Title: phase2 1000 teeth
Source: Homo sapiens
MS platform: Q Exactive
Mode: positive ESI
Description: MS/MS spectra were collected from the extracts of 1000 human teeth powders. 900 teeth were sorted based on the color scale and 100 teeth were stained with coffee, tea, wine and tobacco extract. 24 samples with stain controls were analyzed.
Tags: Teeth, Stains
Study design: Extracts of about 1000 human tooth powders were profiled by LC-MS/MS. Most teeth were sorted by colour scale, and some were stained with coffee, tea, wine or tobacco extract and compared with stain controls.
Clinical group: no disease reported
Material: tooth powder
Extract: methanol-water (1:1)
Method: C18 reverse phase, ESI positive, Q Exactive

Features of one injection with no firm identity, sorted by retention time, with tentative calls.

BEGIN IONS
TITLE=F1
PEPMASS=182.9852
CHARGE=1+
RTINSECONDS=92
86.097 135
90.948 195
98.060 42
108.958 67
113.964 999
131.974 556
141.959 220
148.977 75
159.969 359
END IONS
Reads as iron adduct ion (FeC5H7N2O2+). (p = 0.91)

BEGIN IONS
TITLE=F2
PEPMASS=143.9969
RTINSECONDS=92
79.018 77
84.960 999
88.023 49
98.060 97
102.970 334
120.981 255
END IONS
Reads as calcium adduct ion (CaC3H6NO3+). (p = 0.58)

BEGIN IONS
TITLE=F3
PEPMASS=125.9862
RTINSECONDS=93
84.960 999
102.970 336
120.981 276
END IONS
Reads as calcium adduct ion (CaC3H4NO2+). (p = 0.65)

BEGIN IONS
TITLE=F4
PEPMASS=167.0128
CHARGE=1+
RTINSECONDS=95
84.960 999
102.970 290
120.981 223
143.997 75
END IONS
Reads as inorganic or metal-containing ion. (p = 0.80)

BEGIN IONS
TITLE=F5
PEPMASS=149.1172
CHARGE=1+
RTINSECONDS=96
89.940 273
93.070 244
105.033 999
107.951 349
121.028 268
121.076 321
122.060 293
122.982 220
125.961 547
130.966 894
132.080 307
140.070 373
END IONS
Ion formula C7H17O3+; adduct and structure open. This scan alone may not settle the call.

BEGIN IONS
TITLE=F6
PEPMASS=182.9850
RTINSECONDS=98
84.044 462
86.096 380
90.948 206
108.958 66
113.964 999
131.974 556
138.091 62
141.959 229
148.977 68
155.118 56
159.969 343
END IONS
Reads as iron adduct ion (FeC5H7N2O2+). (p = 0.91)

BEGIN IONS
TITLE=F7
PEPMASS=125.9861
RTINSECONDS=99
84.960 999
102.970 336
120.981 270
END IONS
Reads as calcium adduct ion (CaC3H4NO2+). (p = 0.65)

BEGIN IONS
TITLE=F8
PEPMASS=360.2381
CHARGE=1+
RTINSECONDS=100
76.076 51 C3H10NO+
81.070 95 C6H9+
84.081 97 C5H10N+
86.096 73 C5H12N+
116.107 999 C6H14NO+
123.117 218 C9H15+
132.102 59 C6H14NO2+
142.123 61 C8H16NO+
145.049 59 C6H9O4+
159.065 97 C7H11O4+
176.092 62 C7H14NO4+
183.113 99
201.123 80
216.123 333 C10H18NO4+
360.238 627 precursor
END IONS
Best ion formula, uncertain: C18H34NO6+. (p = 0.56)
